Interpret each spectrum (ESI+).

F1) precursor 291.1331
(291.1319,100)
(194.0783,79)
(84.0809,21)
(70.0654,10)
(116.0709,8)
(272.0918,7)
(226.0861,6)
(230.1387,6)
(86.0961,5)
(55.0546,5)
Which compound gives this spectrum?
Likely formula C13H20N2O4 ([M+Na]+, ion C13H20N2NaO4+). Estimated probability 0.70. It comes off at 2.1 min.
Annotated peaks: 55.0546 C4H7+ | 70.0654 C4H8N+ | 84.0809 C5H10N+ | 86.0961 C5H12N+ | 116.0709 C5H10NO2+ | 194.0783 C8H13NNaO3+ | 291.1319 C13H20N2NaO4+ precursor
Ranked candidates for C13H20N2O4 [M+Na]+: CC(=O)N1CCCC(C(=O)N2CCCC2C(=O)O)C1 22% | CC(=O)N1CCC(C(=O)N2CCCC2C(=O)O)CC1 6% | other 72%

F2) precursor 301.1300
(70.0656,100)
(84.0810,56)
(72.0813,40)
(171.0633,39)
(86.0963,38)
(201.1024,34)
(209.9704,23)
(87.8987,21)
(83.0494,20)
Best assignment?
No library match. Formula candidates: C15H17N4O3+, score 0.28. Small ions: 86.0963 C5H12N+, 84.0810 C5H10N+, 83.0494 C5H7O+, 72.0813 C4H10N+, 70.0656 C4H8N+. It comes off at 2.1 min.

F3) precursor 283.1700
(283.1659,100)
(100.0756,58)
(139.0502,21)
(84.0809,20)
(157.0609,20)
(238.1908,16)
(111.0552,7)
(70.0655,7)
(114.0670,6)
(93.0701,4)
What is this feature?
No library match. Formula: undetermined. Small ions: 93.0701 C7H9+, 84.0809 C5H10N+, 70.0655 C4H8N+. It comes off at 2.1 min.

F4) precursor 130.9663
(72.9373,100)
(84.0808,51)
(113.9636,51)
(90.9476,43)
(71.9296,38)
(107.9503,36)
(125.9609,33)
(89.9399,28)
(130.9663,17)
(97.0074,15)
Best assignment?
Reads as inorganic or metal-containing ion. Estimated probability 0.80. It comes off at 2.1 min.

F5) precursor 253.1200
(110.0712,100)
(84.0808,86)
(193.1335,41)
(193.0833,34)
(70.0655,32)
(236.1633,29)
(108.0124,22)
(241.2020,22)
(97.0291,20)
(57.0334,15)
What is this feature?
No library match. Formula: undetermined. Small ions: 110.0712 C5H8N3+, 97.0291 C5H5O2+, 84.0808 C5H10N+, 70.0655 C4H8N+, 57.0334 C3H5O+. It comes off at 2.2 min.

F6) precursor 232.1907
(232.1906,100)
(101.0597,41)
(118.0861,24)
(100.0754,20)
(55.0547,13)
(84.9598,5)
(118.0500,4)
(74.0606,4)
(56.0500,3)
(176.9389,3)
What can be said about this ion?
Ion formula probably C12H26NO3+. Estimated probability 0.58. It comes off at 2.1 min.
Annotated peaks: 55.0547 C4H7+ | 56.0500 C3H6N+ | 74.0606 C3H8NO+ | 100.0754 C5H10NO+ | 101.0597 C5H9O2+ | 118.0500 C4H8NO3+ | 118.0861 C5H12NO2+ | 232.1906 C12H26NO3+ precursor

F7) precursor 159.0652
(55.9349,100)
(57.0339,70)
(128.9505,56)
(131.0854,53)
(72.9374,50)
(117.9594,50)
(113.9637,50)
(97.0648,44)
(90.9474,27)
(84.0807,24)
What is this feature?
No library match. Formula: undetermined. Small ions: 97.0648 C6H9O+, 57.0339 C3H5O+. It comes off at 2.1 min.

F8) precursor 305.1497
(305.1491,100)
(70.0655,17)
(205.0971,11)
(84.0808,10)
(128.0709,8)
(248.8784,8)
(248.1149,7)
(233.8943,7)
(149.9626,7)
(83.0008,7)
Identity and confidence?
Ion formula probably C16H21N2O4+. A better scan would help confirm this. Estimated probability 0.89. It comes off at 2.1 min.
Annotated peaks: 70.0655 C4H8N+ | 83.0008 C3HNO2+• | 84.0808 C5H10N+ | 128.0709 C6H10NO2+ | 205.0971 C11H13N2O2+ | 248.1149 C13H16N2O3+• | 305.1491 C16H21N2O4+ precursor

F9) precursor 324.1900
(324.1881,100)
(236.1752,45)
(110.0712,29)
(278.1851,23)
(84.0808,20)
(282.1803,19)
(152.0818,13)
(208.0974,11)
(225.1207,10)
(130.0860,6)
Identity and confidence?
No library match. Formula candidates: C16H26N3O4+, score 0.36. Mass differences fit C2H2O to 282.1803, CH2O2 to 278.1851. Small ions: 152.0818 C7H10N3O+, 130.0860 C6H12NO2+, 110.0712 C5H8N3+, 84.0808 C5H10N+. It comes off at 2.2 min.

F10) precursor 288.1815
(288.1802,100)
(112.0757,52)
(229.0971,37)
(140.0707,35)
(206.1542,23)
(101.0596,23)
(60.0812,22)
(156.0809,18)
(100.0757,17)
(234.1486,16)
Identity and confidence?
Ion formula probably C14H26NO5+. A better scan would help confirm this. Estimated probability 0.77. It comes off at 2.0 min.
Annotated peaks: 60.0812 C3H10N+ | 100.0757 C5H10NO+ | 101.0596 C5H9O2+ | 112.0757 C6H10NO+ | 140.0707 C7H10NO2+ | 156.0809 C11H10N+ | 206.1542 C13H20NO+ | 234.1486 C14H20NO2+ | 288.1802 C14H26NO5+ precursor

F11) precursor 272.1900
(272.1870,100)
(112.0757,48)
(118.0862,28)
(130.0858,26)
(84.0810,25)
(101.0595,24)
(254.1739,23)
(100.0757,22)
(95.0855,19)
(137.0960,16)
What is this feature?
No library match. Formula: undetermined. Small ions: 95.0855 C7H11+, 84.0810 C5H10N+. It comes off at 2.2 min.

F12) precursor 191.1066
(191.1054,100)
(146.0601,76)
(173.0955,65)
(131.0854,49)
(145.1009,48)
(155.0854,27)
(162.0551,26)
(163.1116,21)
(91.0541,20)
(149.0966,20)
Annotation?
The ion is C12H15O2+. Estimated probability 1.00. It comes off at 2.2 min.
Annotated peaks: 91.0541 C7H7+ | 131.0854 C10H11+ | 145.1009 C11H13+ | 149.0966 C10H13O+ | 155.0854 C12H11+ | 163.1116 C11H15O+ | 173.0955 C12H13O+ | 191.1054 C12H15O2+ precursor

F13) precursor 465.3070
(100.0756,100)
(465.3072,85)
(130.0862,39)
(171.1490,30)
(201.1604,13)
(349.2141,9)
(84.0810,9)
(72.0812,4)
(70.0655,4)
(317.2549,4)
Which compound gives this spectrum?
Likely formula C24H40N4O5 ([M+H]+, ion C24H41N4O5+). Estimated probability 0.75. It comes off at 2.1 min.
Annotated peaks: 72.0812 C4H10N+ | 84.0810 C5H10N+ | 100.0756 C5H10NO+ | 130.0862 C6H12NO2+ | 171.1490 C9H19N2O+ | 201.1604 C10H21N2O2+ | 465.3072 C24H41N4O5+ precursor
Ranked candidates for C24H40N4O5 [M+H]+: CC(=O)NCCCNCCCCN(CCCNC(=O)C(C)O)C(=O)CCc1ccc(O)cc1 (in silico) 11% | other 89%

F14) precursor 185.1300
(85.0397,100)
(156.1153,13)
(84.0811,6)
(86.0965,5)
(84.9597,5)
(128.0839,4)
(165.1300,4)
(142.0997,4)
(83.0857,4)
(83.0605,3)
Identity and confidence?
Ion formula probably C9H17N2O2+. Estimated probability 0.74. It comes off at 2.0 min.
Annotated peaks: 84.0811 C5H10N+ | 85.0397 C3H5N2O+ | 86.0965 C5H12N+

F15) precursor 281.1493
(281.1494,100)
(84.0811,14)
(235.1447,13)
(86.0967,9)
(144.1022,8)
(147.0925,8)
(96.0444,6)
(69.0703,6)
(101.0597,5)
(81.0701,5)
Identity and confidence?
Ion formula probably C14H21N2O4+. Estimated probability 0.75. It comes off at 2.1 min.
Annotated peaks: 69.0703 C5H9+ | 81.0701 C6H9+ | 84.0811 C5H10N+ | 86.0967 C5H12N+ | 96.0444 C5H6NO+ | 101.0597 C5H9O2+ | 144.1022 C7H14NO2+ | 147.0925 C9H11N2+ | 235.1447 C13H19N2O2+ | 281.1494 C14H21N2O4+ precursor

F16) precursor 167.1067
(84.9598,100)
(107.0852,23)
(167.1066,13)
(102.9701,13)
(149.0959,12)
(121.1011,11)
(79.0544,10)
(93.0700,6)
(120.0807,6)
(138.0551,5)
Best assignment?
The ion is C10H15O2+. Much of the strong signal is not assigned to this ion. It comes off at 2.1 min.

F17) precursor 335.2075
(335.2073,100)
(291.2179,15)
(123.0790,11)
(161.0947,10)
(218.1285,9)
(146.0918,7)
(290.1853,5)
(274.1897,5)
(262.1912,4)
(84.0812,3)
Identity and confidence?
Likely formula C17H26N4O3 ([M+H]+, ion C17H27N4O3+). A better scan would help confirm this. Estimated probability 0.71. It comes off at 2.0 min.
Annotated peaks: 84.0812 C5H10N+ | 123.0790 C6H9N3+• | 146.0918 C5H12N3O2+ | 161.0947 C9H11N3+• | 218.1285 C12H16N3O+ | 262.1912 C15H24N3O+ | 290.1853 C16H24N3O2+ | 291.2179 C16H27N4O+ | 335.2073 C17H27N4O3+ precursor

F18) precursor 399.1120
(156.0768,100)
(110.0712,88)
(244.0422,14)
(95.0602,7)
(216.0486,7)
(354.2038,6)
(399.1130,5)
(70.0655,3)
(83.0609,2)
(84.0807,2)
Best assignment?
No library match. Formula candidates: C19H19N4O4S+, score 0.41. Small ions: 156.0768 C6H10N3O2+, 110.0712 C5H8N3+, 95.0602 C5H7N2+. It comes off at 2.1 min.

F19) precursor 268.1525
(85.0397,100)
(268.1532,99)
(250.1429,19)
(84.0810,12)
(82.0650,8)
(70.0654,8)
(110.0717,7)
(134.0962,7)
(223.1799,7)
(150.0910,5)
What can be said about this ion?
The ion is C12H23NNaO4+. Another ion of the same compound would help confirm this. It comes off at 2.0 min.

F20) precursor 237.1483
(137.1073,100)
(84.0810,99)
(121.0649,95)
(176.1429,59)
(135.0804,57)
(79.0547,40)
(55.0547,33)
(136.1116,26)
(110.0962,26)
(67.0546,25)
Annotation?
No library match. Formula: undetermined. Small ions: 135.0804 C9H11O+, 121.0649 C8H9O+, 84.0810 C5H10N+, 79.0547 C6H7+, 67.0546 C5H7+, 55.0547 C4H7+. It comes off at 2.0 min.

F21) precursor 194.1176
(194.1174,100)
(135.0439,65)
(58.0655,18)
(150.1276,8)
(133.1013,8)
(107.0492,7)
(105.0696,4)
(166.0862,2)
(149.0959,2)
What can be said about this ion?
[M]+ of C11H16NO2; a weak lead is (4-carboxyphenyl)methyl-trimethylazanium, C[N+](C)(C)Cc1ccc(C(=O)O)cc1 or something close to it. Estimated probability 0.52. It comes off at 2.2 min.
Annotated peaks: 58.0655 C3H8N+ | 105.0696 C8H9+ | 107.0492 C7H7O+ | 133.1013 C10H13+ | 135.0439 C8H7O2+ | 150.1276 C10H16N+ | 194.1174 C11H16NO2+ precursor
Ranked candidates for C11H16NO2 [M]+: (4-carboxyphenyl)methyl-trimethylazanium, C[N+](C)(C)Cc1ccc(C(=O)O)cc1 49% | (3-carboxyphenyl)methyl-trimethylazanium, C[N+](C)(C)Cc1cccc(C(=O)O)c1 6% | other 45%

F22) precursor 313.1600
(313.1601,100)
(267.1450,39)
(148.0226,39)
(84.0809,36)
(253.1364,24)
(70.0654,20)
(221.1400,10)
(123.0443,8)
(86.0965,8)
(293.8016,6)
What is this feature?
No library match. Formula: undetermined. Small ions: 123.0443 C7H7O2+, 86.0965 C5H12N+, 84.0809 C5H10N+, 70.0654 C4H8N+. It comes off at 2.0 min.

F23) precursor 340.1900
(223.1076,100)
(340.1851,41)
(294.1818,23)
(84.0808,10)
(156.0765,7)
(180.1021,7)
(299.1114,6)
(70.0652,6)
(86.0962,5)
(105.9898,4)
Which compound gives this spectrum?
Ion formula probably C21H26NO3+. A better scan would help confirm this. Much of the strong signal is not assigned to this ion. It comes off at 2.0 min.

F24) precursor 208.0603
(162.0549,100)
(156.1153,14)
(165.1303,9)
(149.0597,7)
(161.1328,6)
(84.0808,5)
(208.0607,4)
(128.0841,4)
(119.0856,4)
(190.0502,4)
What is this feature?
Likely formula C10H9NO4 ([M+H]+, ion C10H10NO4+). Estimated probability 0.72. It comes off at 2.0 min.
Annotated peaks: 149.0597 C9H9O2+ | 162.0549 C9H8NO2+ | 208.0607 C10H10NO4+ precursor
Ranked candidates for C10H9NO4 [M+H]+: 2-(6-hydroxy-2-oxo-1,3-dihydroindol-3-yl)acetic acid, O=C(O)CC1C(=O)Nc2cc(O)ccc21 5% | 2-(5,6-dihydroxy-1H-indol-3-yl)acetic acid, O=C(O)Cc1c[nH]c2cc(O)c(O)cc12 4% | JS-1, O=C(O)C1Cc2cc(O)c(O)cc2C=N1 3% | other 88%

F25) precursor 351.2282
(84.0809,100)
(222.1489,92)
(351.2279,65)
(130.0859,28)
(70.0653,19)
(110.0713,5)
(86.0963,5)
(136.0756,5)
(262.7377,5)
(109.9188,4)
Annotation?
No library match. Formula candidates: C19H31N2O4+, score 0.44. Small ions: 110.0713 C5H8N3+, 84.0809 C5H10N+, 70.0653 C4H8N+. It comes off at 2.2 min.

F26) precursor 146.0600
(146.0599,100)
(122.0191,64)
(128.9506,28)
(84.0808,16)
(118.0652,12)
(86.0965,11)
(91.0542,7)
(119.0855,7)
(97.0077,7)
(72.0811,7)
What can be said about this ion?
The ion is C9H8NO+. A better scan would help confirm this. Much of the strong signal is not assigned to this ion. It comes off at 2.0 min.

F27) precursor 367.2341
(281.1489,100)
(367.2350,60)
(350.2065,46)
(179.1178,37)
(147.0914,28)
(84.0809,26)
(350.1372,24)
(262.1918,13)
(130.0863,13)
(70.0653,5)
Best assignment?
Likely formula C18H30N4O4 ([M+H]+, ion C18H31N4O4+). A better scan would help confirm this. Estimated probability 0.72. It comes off at 2.2 min.
Annotated peaks: 70.0653 C4H8N+ | 84.0809 C5H10N+ | 130.0863 C6H12NO2+ | 147.0914 C9H11N2+ | 179.1178 C10H15N2O+ | 262.1918 C15H24N3O+ | 281.1489 C14H21N2O4+ | 350.2065 C18H28N3O4+ | 367.2350 C18H31N4O4+ precursor

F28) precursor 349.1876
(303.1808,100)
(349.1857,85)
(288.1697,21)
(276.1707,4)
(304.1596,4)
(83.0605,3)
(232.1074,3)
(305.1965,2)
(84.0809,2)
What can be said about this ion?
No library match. Formula candidates: C17H25N4O4+, score 0.22. It comes off at 2.1 min.

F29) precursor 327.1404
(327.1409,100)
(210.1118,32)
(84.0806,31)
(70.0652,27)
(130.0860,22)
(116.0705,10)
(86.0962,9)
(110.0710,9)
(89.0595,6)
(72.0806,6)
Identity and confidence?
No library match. Formula candidates: C12H19N6O5+, score 0.16. Small ions: 116.0705 C5H10NO2+, 110.0710 C5H8N3+, 89.0595 C4H9O2+, 86.0962 C5H12N+, 84.0806 C5H10N+, 72.0806 C4H10N+, 70.0652 C4H8N+. It comes off at 2.2 min.

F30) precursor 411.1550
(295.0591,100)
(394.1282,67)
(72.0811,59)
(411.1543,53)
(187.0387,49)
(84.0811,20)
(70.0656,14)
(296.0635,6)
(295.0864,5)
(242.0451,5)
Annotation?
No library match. Formula candidates: C22H23N2O6+, score 0.88; C14H27N4O8S+, score 0.09. Top candidate: [M+H]+ of C22H22N2O6. Assuming C22H23N2O6+: assigned ions: 394.1282 C22H20NO6+, 295.0864 C20H11N2O+, 295.0591 C17H11O5+, 242.0451 C13H8NO4+, 187.0387 C11H7O3+, 84.0811 C5H10N+, 72.0811 C4H10N+, 70.0656 C4H8N+. Mass differences fit NH3 to 394.1282. It comes off at 2.2 min.

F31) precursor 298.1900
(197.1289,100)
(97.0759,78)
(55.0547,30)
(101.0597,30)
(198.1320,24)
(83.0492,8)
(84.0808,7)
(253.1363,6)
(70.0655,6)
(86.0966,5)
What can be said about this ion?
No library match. Formula: undetermined. Small ions: 97.0759 C5H9N2+, 86.0966 C5H12N+, 84.0808 C5H10N+, 83.0492 C5H7O+, 70.0655 C4H8N+, 55.0547 C4H7+. It comes off at 2.1 min.

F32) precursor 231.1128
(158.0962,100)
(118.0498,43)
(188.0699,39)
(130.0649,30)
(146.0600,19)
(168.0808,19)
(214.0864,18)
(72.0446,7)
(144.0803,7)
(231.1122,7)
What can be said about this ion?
[M+H]+ of C13H14N2O2, probably Tetrahydroharman-3-carboxylic acid, CC1NC(C(=O)O)Cc2c1[nH]c1ccccc21. Estimated probability 0.86. It comes off at 2.0 min.
Annotated peaks: 72.0446 C3H6NO+ | 130.0649 C9H8N+ indolylmethyl (quinolinium) | 144.0803 C10H10N+ | 146.0600 C9H8NO+ | 158.0962 C11H12N+ | 168.0808 C12H10N+ | 188.0699 C11H10NO2+ | 214.0864 C13H12NO2+ | 231.1122 C13H15N2O2+ precursor
Ranked candidates for C13H14N2O2 [M+H]+: Tetrahydroharman-3-carboxylic acid, CC1NC(C(=O)O)Cc2c1[nH]c1ccccc21 86% | other 14%

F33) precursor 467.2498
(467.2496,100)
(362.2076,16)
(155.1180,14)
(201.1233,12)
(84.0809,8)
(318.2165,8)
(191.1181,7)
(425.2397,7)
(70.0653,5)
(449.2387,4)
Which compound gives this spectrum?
Likely formula C22H34N4O7 ([M+H]+, ion C22H35N4O7+). A better scan would help confirm this. Estimated probability 0.71. It comes off at 2.2 min.
Annotated peaks: 70.0653 C4H8N+ | 84.0809 C5H10N+ | 155.1180 C8H15N2O+ | 191.1181 C11H15N2O+ | 201.1233 C9H17N2O3+ | 318.2165 C18H28N3O2+ | 362.2076 C19H28N3O4+ | 425.2397 C20H33N4O6+ | 449.2387 C22H33N4O6+ | 467.2496 C22H35N4O7+ precursor

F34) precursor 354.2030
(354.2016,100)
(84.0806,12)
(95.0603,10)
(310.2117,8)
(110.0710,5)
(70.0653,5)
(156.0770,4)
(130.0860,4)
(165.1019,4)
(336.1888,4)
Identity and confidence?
Ion formula probably C17H28N3O5+. A better scan would help confirm this. Estimated probability 0.67. It comes off at 2.1 min.
Annotated peaks: 70.0653 C4H8N+ | 84.0806 C5H10N+ | 95.0603 C5H7N2+ | 110.0710 C5H8N3+ | 130.0860 C6H12NO2+ | 156.0770 C6H10N3O2+ | 165.1019 C9H13N2O+ | 310.2117 C16H28N3O3+ | 354.2016 C17H28N3O5+ precursor
Ranked candidates for C17H27N3O5 [M+H]+: O=C(O)CCCCCCCCCC(=O)NC(Cc1cnc[nH]1)C(=O)O (in silico) 8% | CCCCCC1OC(O)CC1n1cnc(CC(NC(C)=O)C(=O)O)c1 6% | other 86%

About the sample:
Species: Mus musculus
MS platform: Q Exactive
Preparation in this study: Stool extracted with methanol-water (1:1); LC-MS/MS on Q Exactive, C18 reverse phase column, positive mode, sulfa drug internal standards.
Run details: method: C18 reverse phase, positive mode, Q Exactive; strain: C57BL/6N; sleep: sleep deprivation; latitude and longitude as deposited: 42.06 N, 87.67 W; time: surgery; treatment: MV; extract: methanol-water (1:1); material: stool
Dataset: ONR Primary - Stool
Repository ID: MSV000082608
